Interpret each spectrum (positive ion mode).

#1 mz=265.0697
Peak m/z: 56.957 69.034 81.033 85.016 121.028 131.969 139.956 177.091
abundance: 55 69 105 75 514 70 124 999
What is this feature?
Ranked ion formulas (unconfirmed): C13H13O6+ (score 0.87, explains 75%). Top candidate: [M+H]+ of C13H12O6. If C13H13O6+: fragments: 177.091 C11H13O2+, 121.028 C7H5O2+, 81.033 C5H5O+, 69.034 C4H5O+. Retention 225 s.

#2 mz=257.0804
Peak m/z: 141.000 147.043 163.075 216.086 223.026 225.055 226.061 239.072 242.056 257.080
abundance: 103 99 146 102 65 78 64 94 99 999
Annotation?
Tentative composition C15H13O4+. Retention 200 s.

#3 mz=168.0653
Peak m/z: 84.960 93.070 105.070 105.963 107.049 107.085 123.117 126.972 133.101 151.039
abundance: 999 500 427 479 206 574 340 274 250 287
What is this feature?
Tentative composition C8H10NO3+. Much of the strong signal is not assigned to this ion. Retention 199 s.

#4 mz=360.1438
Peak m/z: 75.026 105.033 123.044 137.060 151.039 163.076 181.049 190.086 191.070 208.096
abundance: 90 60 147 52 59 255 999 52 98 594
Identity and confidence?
C19H22NO6+; most likely C19H21NO6 as [M+H]+. No structure assigned. (p = 0.74). Retention 214 s.
Fragment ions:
- 105.033 C7H5O+
- 123.044 C7H7O2+
- 137.060 C8H9O2+
- 151.039 C8H7O3+
- 163.076 C10H11O2+
- 181.049 C9H9O4+
- 190.086 C11H12NO2+
- 191.070 C11H11O3+
- 208.096 C11H14NO3+

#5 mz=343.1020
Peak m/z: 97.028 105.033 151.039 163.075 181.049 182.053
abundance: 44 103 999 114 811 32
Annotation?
Tentative composition C15H19O9+. (p = 0.72). Retention 209 s.
Fragment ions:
- 97.028 C5H5O2+
- 105.033 C7H5O+
- 151.039 C8H7O3+
- 163.075 C10H11O2+
- 181.049 C9H9O4+

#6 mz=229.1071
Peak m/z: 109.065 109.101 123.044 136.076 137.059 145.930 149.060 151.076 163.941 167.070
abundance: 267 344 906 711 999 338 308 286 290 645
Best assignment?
Tentative composition C11H17O5+. (p = 0.61). Retention 204 s.
Possible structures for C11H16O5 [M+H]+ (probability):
- [3,5-bis(methoxymethoxy)phenyl]methanol, COCOc1cc(CO)cc(OCOC)c1 0.07
- chlamydospordiol, COc1cc(=O)oc(C(C)C(C)O)c1CO 0.05
- other 0.88
Fragment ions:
- 109.065 C7H9O+
- 109.101 C8H13+
- 123.044 C7H7O2+
- 137.059 C8H9O2+ (loss of C3H8O3)
- 149.060 C9H9O2+ (loss of C2H8O3)
- 151.076 C9H11O2+ (loss of C2H6O3)
- 167.070 C9H11O3+ (loss of C2H6O2)

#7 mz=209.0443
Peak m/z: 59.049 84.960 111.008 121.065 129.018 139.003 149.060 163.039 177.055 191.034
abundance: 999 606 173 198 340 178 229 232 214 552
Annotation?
C10H9O5+; most likely C10H8O5 as [M+H]+. No structure assigned. Retention 199 s.

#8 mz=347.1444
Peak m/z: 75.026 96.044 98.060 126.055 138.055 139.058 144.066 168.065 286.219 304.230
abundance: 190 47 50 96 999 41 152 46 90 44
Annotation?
Tentative composition C14H23N2O8+. (p = 0.58). Retention 218 s.
Possible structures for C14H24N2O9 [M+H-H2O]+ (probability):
- (NAM)-A, CC(=O)NC1C(O)OC(CO)C(O)C1OC(C)C(=O)NC(C)C(=O)O 0.11
- other 0.89
Fragment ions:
- 96.044 C5H6NO+
- 98.060 C5H8NO+
- 126.055 C6H8NO2+
- 138.055 C7H8NO2+
- 144.066 C6H10NO3+
- 168.065 C8H10NO3+

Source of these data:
Organisms in the study include: Bacteria, Fungi
Mass spectrometer: Q Exactive Plus
Preparation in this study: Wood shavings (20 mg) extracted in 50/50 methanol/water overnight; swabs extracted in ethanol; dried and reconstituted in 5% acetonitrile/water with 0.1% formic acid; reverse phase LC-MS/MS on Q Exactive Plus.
Material: wood shavings extract
Method: reverse phase LC-MS/MS, Q Exactive Plus
Extract: 50% methanol soak
Dataset: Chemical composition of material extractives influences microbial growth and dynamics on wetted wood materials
